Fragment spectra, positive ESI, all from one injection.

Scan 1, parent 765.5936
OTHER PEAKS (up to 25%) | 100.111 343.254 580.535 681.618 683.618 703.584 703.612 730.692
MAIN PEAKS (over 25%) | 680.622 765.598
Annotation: Tentative composition C47H82NaO6+. This ion alone may not settle the call. RT = 9.3 min

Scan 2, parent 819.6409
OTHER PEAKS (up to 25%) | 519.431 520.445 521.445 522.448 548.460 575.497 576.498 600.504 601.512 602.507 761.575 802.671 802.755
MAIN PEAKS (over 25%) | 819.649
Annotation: Tentative composition C51H88NaO6+. This ion alone may not settle the call. RT = 9.7 min

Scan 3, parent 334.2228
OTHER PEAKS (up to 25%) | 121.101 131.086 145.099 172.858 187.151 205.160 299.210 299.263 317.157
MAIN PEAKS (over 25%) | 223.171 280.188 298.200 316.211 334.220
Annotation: Low-mass fragments fit 131.086 C10H11+, 121.101 C9H13+. No confident formula. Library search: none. RT = 11.2 min

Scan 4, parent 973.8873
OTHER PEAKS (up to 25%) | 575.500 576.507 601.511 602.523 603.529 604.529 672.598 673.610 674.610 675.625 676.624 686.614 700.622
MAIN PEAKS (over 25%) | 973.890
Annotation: Tentative composition C62H118NO6+. Class: Glycerolipids. The selected precursor is its M+1 isotope peak. RT = 11.2 min

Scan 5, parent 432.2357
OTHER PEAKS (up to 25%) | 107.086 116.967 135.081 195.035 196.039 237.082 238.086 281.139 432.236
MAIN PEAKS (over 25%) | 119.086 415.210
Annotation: Tentative composition C24H34NO6+. This spectrum alone may not be enough to confirm it. RT = 12.8 min.
Fragment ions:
- m/z 432.236 C24H34NO6+ (precursor)
- m/z 415.210 C24H31O6+ loss of NH3
- m/z 281.139 C15H21O5+
- m/z 135.081 C9H11O+
- m/z 119.086 C9H11+

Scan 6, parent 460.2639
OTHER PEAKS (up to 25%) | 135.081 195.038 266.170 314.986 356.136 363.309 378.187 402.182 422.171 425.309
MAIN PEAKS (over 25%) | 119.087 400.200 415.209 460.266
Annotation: Neutral losses: C2H7N to 415.209. Low-mass fragments fit 135.081 C9H11O+. No confident formula. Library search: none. RT = 14.2 min

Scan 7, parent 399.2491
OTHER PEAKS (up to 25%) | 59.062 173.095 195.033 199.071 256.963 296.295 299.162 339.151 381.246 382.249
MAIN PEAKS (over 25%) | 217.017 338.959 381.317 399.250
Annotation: Tentative composition C18H40O7P+. RT = 15.2 min

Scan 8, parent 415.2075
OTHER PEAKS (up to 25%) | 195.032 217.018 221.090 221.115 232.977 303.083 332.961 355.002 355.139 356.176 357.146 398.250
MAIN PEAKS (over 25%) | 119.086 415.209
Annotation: Tentative composition C22H32NaO6+. RT = 17.4 min

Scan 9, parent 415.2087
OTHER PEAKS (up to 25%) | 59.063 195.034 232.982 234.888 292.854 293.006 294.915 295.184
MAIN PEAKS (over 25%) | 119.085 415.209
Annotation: Tentative composition C24H31O6+. RT = 18.2 min.
Candidates, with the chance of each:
- Schizandrin, COc1cc2c(c(OC)c1OC)-c1c(cc(OC)c(OC)c1OC)CC(C)(O)C(C)C2 as [M+H-H2O]+ (0.48)
- Dimethyldibenzylidene sorbitol, Cc1ccc(C2OC3COC(c4ccc(C)c(C)c4)OC3C(C(O)CO)O2)cc1C as [M+H]+ (0.04)
- none of these (0.48)
Fragment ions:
- m/z 415.209 C24H31O6+ (precursor)
- m/z 119.085 C9H11+

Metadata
Organism or sample type: Homo sapiens
Method: positive mode
Clinical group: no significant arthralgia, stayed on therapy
Time: 3 months
Treatment: aromatase inhibitor therapy
Material: serum
Data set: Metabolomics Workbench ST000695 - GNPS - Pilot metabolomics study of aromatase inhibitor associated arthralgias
